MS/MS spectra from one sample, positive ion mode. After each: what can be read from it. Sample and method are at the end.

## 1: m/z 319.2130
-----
(69.0693,78) "C5H9+"
(83.0926,41)
(91.0547,108) "C7H7+"
(97.0630,41) "C6H9O+"
(119.0849,90) "C9H11+"
(131.0853,999) "C10H11+"
(132.0866,168)
(133.0967,46)
(145.1018,60) "C11H13+"
(149.1106,41)
(159.1169,53) "C12H15+"
(163.1876,43)
(173.1351,42)
(301.2118,52)
-----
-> Ion formula probably C16H31O6+. The call may need more than this one scan. It comes off at 606 s.

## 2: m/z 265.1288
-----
(67.0544,292) "C5H7+"
(71.0491,201) "C4H7O+"
(81.0698,106) "C6H9+"
(83.0486,208) "C5H7O+"
(85.0330,52)
(85.0641,146) "C5H9O+"
(93.0683,92) "C7H9+"
(95.0485,999) "C6H7O+"
(96.0508,75)
(99.0438,691) "C5H7O2+"
(105.0645,52)
(107.0859,59) "C8H11+"
(109.0649,272) "C7H9O+"
(119.0845,61) "C9H11+"
(123.0445,420) "C7H7O2+"
(131.0864,62) "C10H11+"
(133.0991,55)
(137.0615,218)
(155.0735,145)
(163.0767,66) "C10H11O2+"
(165.0542,188) "C9H9O3+"
(183.0692,65)
-----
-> Ion formula probably C11H21O7+. It comes off at 734 s.

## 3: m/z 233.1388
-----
(67.0545,334) "C5H7+"
(77.0372,65) "C6H5+"
(79.0524,135) "C6H7+"
(81.0342,367) "C5H5O+"
(81.0679,369) "C6H9+"
(83.0486,582) "C5H7O+"
(91.0552,215) "C7H7+"
(93.0709,121) "C7H9+"
(95.0113,82) "C5H3O2+"
(95.0496,999) "C6H7O+"
(105.0707,248) "C8H9+"
(107.0843,122) "C8H11+"
(109.0659,298) "C7H9O+"
(110.0697,76)
(117.0707,110) "C9H9+"
(119.0568,110)
(119.0868,95) "C9H11+"
(123.1195,115)
(133.0988,96)
(135.0789,642) "C9H11O+ (C2H10O4 lost)"
(136.0834,79)
(145.1001,92)
-----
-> Ion formula probably C11H21O5+. It comes off at 960 s.

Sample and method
Species: Eremophila rotundifolia
Mass spectrometer: micrOTOF-Q II
Study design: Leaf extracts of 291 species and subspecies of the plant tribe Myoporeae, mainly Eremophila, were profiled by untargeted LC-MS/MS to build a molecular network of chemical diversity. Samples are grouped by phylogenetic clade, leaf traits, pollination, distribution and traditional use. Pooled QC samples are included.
Setting: eremean
Phylogenetic clade: h11
Material: leaf extract
Data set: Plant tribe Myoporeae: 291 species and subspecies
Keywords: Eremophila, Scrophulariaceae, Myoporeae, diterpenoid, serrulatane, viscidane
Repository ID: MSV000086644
